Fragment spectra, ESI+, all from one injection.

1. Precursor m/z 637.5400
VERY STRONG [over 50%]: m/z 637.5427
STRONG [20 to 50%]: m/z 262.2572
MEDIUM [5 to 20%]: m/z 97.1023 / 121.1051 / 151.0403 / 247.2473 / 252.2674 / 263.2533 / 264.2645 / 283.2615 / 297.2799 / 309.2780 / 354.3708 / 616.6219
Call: Assigned ions: 309.2780 C20H37O2+, 297.2799 C19H37O2+, 97.1023 C7H13+. Best ion formula, uncertain: C39H73O6+. Observed at 8.4 min.

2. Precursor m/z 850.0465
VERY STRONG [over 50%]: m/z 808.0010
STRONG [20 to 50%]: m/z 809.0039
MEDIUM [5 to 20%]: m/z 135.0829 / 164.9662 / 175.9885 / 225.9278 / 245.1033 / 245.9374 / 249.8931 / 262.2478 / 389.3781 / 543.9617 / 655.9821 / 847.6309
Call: Neutral losses: C3H6 to 808.0010. No formula scored well. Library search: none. Observed at 8.3 min.

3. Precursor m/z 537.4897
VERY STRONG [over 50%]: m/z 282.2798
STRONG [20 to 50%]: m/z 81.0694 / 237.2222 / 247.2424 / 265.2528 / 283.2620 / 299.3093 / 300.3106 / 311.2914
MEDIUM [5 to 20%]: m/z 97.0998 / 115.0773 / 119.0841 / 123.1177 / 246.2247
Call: Fragment formulas: 247.2424 C18H31+, 81.0694 C6H9+. Best ion formula, uncertain: C34H65O4+. Observed at 8.4 min.

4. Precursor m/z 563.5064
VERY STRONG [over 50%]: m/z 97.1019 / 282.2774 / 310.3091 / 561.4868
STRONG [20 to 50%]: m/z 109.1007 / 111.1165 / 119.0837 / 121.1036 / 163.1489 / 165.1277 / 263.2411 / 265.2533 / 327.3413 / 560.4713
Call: Best ion formula, uncertain: C36H67O4+. A better scan would help confirm this. Observed at 8.4 min.

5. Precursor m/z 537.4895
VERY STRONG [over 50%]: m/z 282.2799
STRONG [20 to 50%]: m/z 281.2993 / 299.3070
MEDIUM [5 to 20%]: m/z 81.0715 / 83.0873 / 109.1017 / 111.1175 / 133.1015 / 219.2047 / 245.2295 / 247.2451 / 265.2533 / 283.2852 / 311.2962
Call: Best ion formula, uncertain: C34H65O4+. Much of the strong signal is not assigned to this ion. Observed at 8.4 min.

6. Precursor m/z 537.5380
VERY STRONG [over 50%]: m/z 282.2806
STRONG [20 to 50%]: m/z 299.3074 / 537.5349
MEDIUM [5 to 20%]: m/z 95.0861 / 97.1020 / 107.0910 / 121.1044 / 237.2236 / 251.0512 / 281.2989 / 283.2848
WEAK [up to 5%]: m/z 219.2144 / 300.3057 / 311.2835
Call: Ion C34H69N2O2+, likely [M+H]+ of C34H68N2O2; structure open. A better scan would help confirm this. Estimated probability 0.75. Observed at 8.4 min.
Candidates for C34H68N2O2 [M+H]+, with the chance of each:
  N-[2-(hexadecanoylamino)ethyl]hexadecanamide, CCCCCCCCCCCCCCCC(=O)NCCNC(=O)CCCCCCCCCCCCCCC 0.20
  2-hexyl-N-[2-(2-hexyldecanoylamino)ethyl]decanamide, CCCCCCCCC(CCCCCC)C(=O)NCCNC(=O)C(CCCCCC)CCCCCCCC 0.06
  other 0.74

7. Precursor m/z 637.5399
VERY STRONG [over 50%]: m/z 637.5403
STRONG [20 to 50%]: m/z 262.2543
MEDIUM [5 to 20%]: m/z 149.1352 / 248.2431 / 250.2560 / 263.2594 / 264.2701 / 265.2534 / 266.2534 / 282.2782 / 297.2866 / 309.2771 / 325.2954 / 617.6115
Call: No formula scored well. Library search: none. Observed at 8.4 min.

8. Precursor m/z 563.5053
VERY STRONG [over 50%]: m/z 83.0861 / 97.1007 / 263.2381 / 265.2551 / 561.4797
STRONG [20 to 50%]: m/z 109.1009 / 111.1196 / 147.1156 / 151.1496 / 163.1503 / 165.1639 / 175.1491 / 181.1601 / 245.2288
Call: Best ion formula, uncertain: C36H67O4+. A better scan would help confirm this. Observed at 8.4 min.

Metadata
Sample origin: Homo sapiens
Acquired on: maXis
Material: stool
Recent antibiotic use: <6 months
Clinical group: rotavirus vaccine non-responder
Extract: ethanol extraction
Project: CMI - UVA Fecal Metabolomics 10.11.2018
Keywords: CMI, GNPS, Fecal, Metabolomics
Repository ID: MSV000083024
